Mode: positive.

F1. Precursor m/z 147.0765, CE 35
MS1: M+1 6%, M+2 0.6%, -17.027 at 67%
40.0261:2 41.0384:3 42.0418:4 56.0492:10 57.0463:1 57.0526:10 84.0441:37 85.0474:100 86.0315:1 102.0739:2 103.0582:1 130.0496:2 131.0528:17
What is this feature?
Ion formula C5H11N2O3+; adduct and structure open. Some main peaks are unassigned, so the spectrum may be mixed. tR 509 s.

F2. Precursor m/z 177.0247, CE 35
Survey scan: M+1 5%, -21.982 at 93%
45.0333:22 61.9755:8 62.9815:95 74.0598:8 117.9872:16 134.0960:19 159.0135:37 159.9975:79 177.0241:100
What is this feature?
Neutral losses: NH3 to 159.9975, H2O to 159.0135. tR 517 s.

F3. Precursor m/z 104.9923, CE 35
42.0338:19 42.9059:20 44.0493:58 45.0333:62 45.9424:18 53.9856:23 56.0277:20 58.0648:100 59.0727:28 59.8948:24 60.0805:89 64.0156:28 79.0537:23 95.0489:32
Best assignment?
Not annotated. tR 513 s.

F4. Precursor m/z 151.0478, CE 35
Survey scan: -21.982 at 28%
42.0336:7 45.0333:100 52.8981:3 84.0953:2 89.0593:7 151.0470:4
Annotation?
Best ion formula, uncertain: C5H8N2NaO2+. This ion alone may not settle the call. Estimated probability 0.76. tR 510 s.
Annotated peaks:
42.0336 C2H4N+ (C3H4NNaO2 lost)
45.0333 C2H5O+ (C3H3N2NaO lost)
151.0470 precursor

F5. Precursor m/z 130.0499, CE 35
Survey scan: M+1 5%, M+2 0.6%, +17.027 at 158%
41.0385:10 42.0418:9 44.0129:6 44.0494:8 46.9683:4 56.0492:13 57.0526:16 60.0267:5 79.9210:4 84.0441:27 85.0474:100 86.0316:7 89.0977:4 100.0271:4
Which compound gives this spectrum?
Ion formula C5H8NO3+; adduct and structure open. Some main peaks are unassigned, so the spectrum may be mixed. tR 514 s.

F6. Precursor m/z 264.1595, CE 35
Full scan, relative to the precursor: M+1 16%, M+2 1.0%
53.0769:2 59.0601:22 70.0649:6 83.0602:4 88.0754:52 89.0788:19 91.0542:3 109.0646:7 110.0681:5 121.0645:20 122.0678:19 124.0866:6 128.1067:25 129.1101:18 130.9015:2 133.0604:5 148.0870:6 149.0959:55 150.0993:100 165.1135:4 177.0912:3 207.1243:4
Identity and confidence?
C15H22NO3+; most likely C15H21NO3 as [M+H]+. No structure assigned. Some main peaks are unassigned, so the spectrum may be mixed. tR 518 s.

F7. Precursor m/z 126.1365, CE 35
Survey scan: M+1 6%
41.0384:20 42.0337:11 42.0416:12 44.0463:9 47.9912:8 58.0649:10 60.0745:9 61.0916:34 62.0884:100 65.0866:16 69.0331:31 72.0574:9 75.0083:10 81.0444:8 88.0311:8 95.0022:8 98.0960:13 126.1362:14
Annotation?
Not annotated. tR 516 s.

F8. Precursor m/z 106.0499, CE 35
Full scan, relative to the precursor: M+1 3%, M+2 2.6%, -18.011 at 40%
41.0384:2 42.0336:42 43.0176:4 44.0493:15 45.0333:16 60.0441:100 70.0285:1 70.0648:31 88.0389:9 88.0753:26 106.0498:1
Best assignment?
Likely SERINE, NC(CO)C(=O)O (C3H7NO3, [M+H]+). Class: Carboxylic acids and derivatives. Estimated probability 0.88. tR 517 s.
Annotated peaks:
42.0336 C2H4N+ (CH2O2 + H2O lost)
44.0493 C2H6N+ (CH2O3 lost)
45.0333 C2H5O+ (CH3NO2 lost)
60.0441 C2H6NO+ (CH2O2 lost)
88.0389 C3H6NO2+ (H2O lost)
106.0498 precursor
Candidates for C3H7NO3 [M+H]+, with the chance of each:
SERINE, NC(CO)C(=O)O 88%
something else 12%

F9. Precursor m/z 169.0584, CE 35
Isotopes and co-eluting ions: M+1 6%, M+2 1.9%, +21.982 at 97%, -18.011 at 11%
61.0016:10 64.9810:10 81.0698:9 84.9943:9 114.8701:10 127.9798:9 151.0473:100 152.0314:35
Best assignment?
Likely Glutamine, NC(=O)CCC(N)C(=O)O (C5H10N2O3, [M+Na]+). Class: Carboxylic acids and derivatives. A better scan would help confirm this. Estimated probability 0.82. tR 516 s.
Annotated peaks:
151.0473 C5H8N2NaO2+ (H2O lost)
152.0314 C5H7NNaO3+ (NH3 lost)
Candidates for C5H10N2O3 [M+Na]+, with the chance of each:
Glutamine, NC(=O)CCC(N)C(=O)O 82%
something else 18%

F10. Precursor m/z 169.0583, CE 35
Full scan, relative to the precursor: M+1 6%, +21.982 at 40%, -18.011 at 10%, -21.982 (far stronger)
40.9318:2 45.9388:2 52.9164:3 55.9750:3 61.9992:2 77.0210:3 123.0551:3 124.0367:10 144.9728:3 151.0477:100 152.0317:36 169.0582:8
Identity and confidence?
Likely Glutamine, NC(=O)CCC(N)C(=O)O (C5H10N2O3, [M+Na]+). Class: Carboxylic acids and derivatives. Estimated probability 0.81. tR 509 s.
Annotated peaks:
124.0367 C4H7NNaO2+ (CH3NO lost)
151.0477 C5H8N2NaO2+ (H2O lost)
152.0317 C5H7NNaO3+ (NH3 lost)
169.0582 precursor
Candidates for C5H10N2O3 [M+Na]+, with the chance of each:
Glutamine, NC(=O)CCC(N)C(=O)O 81%
something else 19%

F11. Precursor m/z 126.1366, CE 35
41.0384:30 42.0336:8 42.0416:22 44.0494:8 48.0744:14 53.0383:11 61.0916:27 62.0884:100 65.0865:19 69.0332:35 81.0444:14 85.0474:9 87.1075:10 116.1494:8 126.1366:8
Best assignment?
No confident match or formula. tR 511 s.

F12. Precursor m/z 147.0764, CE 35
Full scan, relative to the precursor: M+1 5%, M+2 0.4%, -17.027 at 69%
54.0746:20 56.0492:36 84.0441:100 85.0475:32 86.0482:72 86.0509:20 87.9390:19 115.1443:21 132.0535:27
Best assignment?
Likely Glutamine, NC(=O)CCC(N)C(=O)O (C5H10N2O3, [M+H]+). tR 510 s.

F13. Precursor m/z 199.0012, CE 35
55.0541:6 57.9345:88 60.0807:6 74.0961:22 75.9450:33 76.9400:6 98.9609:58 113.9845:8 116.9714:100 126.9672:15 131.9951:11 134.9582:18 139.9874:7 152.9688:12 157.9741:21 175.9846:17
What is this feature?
Likely inorganic or metal-containing ion. Estimated probability 0.80. tR 512 s.

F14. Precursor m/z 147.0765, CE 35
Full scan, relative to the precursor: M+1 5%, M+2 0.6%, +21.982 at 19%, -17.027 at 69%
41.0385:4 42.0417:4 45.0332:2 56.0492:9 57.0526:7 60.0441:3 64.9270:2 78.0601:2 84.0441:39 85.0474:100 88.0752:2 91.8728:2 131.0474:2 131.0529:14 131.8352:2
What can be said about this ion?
Ion formula C5H11N2O3+; adduct and structure open. Some main peaks are unassigned, so the spectrum may be mixed. tR 516 s.

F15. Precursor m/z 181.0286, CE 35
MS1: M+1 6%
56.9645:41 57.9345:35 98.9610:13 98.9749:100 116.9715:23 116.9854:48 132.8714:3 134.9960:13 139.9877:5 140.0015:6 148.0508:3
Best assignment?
Likely inorganic or metal-containing ion. Estimated probability 0.80. tR 517 s.

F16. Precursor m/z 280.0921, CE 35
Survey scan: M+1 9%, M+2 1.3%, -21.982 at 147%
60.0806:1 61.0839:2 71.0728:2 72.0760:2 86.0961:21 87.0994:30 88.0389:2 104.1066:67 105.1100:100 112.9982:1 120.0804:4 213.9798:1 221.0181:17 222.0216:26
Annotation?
Ion formula C8H20NNaO6P+; adduct and structure open. Some main peaks are unassigned, so the spectrum may be mixed. tR 508 s.

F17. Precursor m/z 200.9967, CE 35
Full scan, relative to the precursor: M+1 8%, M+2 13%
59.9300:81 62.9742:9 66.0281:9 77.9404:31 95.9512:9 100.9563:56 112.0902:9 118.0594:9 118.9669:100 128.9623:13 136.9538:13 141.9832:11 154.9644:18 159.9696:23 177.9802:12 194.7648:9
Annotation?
Likely inorganic or metal-containing ion. Estimated probability 0.80. tR 516 s.

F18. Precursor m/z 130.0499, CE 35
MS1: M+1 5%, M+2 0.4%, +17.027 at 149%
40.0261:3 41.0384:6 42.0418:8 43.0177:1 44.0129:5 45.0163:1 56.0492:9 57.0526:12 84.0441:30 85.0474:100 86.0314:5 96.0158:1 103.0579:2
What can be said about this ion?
Ion formula C5H8NO3+; adduct and structure open. Some main peaks are unassigned, so the spectrum may be mixed. tR 509 s.

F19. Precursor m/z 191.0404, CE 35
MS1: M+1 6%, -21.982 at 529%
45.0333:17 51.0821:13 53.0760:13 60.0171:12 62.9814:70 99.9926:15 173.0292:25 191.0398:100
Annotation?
Neutral losses: H2O to 173.0292. tR 509 s.

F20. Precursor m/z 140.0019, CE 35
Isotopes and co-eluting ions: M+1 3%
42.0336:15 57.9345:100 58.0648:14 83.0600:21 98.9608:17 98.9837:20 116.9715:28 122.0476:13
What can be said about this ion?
Likely inorganic or metal-containing ion. Estimated probability 0.80. tR 515 s.

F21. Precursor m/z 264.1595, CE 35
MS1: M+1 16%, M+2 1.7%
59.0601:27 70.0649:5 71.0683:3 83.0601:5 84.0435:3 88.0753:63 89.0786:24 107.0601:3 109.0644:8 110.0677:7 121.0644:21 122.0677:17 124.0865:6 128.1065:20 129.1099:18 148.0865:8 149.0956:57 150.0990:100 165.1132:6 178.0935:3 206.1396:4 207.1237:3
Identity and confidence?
C15H22NO3+; most likely C15H21NO3 as [M+H]+. No structure assigned. Some main peaks are unassigned, so the spectrum may be mixed. tR 512 s.

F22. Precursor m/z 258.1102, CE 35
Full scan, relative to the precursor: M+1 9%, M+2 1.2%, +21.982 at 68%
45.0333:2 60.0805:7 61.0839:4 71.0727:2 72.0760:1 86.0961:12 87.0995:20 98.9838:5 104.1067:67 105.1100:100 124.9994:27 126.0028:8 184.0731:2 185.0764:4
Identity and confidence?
Ion formula C8H21NO6P+; adduct and structure open. Some main peaks are unassigned, so the spectrum may be mixed. tR 508 s.

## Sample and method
Species: Homo sapiens
Mass spectrometer: Thermo Orbitrap Fusion Lumos Tribrid
Sample metadata: material: bone marrow serum; treatment: CD19 CAR T cell therapy; clinical group: leukemia, long-term responder to CD19 CAR T therapy; method: HILIC positive; time: day 28 after CAR T infusion; outcome: Long-term responders
Dataset: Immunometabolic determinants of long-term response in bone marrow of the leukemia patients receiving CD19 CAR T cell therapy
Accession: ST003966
